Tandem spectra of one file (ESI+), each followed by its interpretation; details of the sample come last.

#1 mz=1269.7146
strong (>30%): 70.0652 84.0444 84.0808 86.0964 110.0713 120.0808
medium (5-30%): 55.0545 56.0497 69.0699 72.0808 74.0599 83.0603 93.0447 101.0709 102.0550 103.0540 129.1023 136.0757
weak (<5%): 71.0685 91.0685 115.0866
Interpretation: Tentative composition C62H98KN14O12+. This ion alone may not settle the call. Estimated probability 0.67. RT = 4.8 min.
Fragment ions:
- 136.0757 = C8H10NO+
- 129.1023 = C6H13N2O+
- 120.0808 = C8H10N+
- 115.0866 = C5H11N2O+
- 110.0713 = C5H8N3+
- 103.0540 = C8H7+
- 102.0550 = C4H8NO2+
- 101.0709 = C4H9N2O+
- 93.0447 = C5H5N2+
- 86.0964 = C5H12N+
- 84.0808 = C5H10N+
- 84.0444 = C4H6NO+
- 83.0603 = C4H7N2+
- 74.0599 = C3H8NO+
- 72.0808 = C4H10N+
- 70.0652 = C4H8N+
- 69.0699 = C5H9+
- 56.0497 = C3H6N+
- 55.0545 = C4H7+

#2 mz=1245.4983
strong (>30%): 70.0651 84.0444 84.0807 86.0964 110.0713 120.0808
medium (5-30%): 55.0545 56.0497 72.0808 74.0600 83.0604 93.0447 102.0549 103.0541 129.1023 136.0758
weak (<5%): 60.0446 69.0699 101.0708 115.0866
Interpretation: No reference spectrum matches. Formula: undetermined. Fragments with one fitting formula: 136.0758 C8H10NO+, 129.1023 C6H13N2O+, 120.0808 C8H10N+, 110.0713 C5H8N3+, 103.0541 C8H7+, 102.0549 C4H8NO2+, 93.0447 C5H5N2+, 86.0964 C5H12N+, 84.0807 C5H10N+, 84.0444 C4H6NO+, 83.0604 C4H7N2+, 74.0600 C3H8NO+, 72.0808 C4H10N+, 70.0651 C4H8N+, 56.0497 C3H6N+, 55.0545 C4H7+. Possible markers: 120.0808 (phenylalanine immonium), 110.0713 (histidine immonium), 86.0964 (leucine or isoleucine immonium). RT = 4.8 min

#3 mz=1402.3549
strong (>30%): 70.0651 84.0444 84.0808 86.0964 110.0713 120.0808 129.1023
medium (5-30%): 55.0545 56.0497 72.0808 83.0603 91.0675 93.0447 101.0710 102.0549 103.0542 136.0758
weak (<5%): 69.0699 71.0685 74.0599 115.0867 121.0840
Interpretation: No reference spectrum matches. Formula: undetermined. Fragments with one fitting formula: 136.0758 C8H10NO+, 129.1023 C6H13N2O+, 120.0808 C8H10N+, 110.0713 C5H8N3+, 103.0542 C8H7+, 102.0549 C4H8NO2+, 101.0710 C4H9N2O+, 93.0447 C5H5N2+, 86.0964 C5H12N+, 84.0808 C5H10N+, 84.0444 C4H6NO+, 83.0603 C4H7N2+, 72.0808 C4H10N+, 70.0651 C4H8N+, 56.0497 C3H6N+, 55.0545 C4H7+. Possible markers: 136.0758 (tyrosine immonium), 120.0808 (phenylalanine immonium), 110.0713 (histidine immonium). RT = 4.8 min

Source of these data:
Organism or sample type: Mus musculus
Instrument: Q Exactive
Study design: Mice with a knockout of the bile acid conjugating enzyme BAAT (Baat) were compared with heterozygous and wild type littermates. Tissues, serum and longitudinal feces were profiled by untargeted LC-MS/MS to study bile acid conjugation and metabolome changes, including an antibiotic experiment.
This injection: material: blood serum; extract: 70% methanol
Title: BAAT knockout mouse metabolome
